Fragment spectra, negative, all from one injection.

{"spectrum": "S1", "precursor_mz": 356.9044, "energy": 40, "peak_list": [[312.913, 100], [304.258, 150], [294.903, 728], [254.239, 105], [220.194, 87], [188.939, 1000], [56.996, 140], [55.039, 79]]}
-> Reads as inorganic or metal-containing ion. Estimated probability 0.80. RT 16.1 min.

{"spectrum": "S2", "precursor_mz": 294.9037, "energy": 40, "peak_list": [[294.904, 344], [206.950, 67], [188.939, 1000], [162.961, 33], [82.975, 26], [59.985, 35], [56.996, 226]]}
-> Reads as inorganic or metal-containing ion. Estimated probability 0.80. RT 16.1 min.

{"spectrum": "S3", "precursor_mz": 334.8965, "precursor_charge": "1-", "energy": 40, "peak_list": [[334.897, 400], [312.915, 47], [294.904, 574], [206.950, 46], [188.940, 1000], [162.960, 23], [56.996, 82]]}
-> Reads as inorganic or metal-containing ion. Estimated probability 0.80. RT 16.1 min.

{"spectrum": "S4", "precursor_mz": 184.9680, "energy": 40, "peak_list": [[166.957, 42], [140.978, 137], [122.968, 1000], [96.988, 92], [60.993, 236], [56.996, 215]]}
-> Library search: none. Tentative formulas, best first: C3H6O5PS- (78% of fragment height). The first would be C3H7O5PS as [M-H]-. If C3H6O5PS-: peaks explained: 166.957 C3H4O4PS-, 140.978 C2H6O3PS-. Mass differences fit CO2 to 140.978. RT 16.1 min.

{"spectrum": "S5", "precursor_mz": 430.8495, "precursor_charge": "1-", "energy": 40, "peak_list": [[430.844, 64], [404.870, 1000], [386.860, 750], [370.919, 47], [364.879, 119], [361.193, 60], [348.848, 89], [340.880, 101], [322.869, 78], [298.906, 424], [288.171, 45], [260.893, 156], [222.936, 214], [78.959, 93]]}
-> Reads as inorganic or metal-containing ion. Estimated probability 0.80. RT 16.1 min.

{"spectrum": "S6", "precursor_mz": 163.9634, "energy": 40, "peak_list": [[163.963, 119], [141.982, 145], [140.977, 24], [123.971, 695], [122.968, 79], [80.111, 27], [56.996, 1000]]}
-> Reads as inorganic or metal-containing ion. Estimated probability 0.80. RT 16.1 min.

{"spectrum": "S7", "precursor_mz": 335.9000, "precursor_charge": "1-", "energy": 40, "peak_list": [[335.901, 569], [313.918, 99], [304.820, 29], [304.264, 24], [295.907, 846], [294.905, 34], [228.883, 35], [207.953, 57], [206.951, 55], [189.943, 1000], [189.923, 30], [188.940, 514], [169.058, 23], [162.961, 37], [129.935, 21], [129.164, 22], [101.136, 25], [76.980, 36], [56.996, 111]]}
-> Reads as inorganic or metal-containing ion. Estimated probability 0.80. RT 16.1 min.

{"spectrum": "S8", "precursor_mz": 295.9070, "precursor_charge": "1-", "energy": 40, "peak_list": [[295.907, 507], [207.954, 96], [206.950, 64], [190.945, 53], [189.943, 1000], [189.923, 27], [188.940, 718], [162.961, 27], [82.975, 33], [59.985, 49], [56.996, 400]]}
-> Reads as inorganic or metal-containing ion. Estimated probability 0.80. RT 16.1 min.

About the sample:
Acquired on: Thermo Q Exactive HF-X Orbitrap
Study design: Mice were infected intraperitoneally with Escherichia coli and serum was collected 48 hours later to study changes in microbial metabolites. Infected mice are compared with uninfected controls by non-targeted metabolomics.
Run type: pooled QC
Method: negative ion data-dependent MS/MS
Run details: material: Blood (serum); chromatography: HILIC; SeQuant ZIC- pHILIC (150 x 2.1mm,5um)
Project: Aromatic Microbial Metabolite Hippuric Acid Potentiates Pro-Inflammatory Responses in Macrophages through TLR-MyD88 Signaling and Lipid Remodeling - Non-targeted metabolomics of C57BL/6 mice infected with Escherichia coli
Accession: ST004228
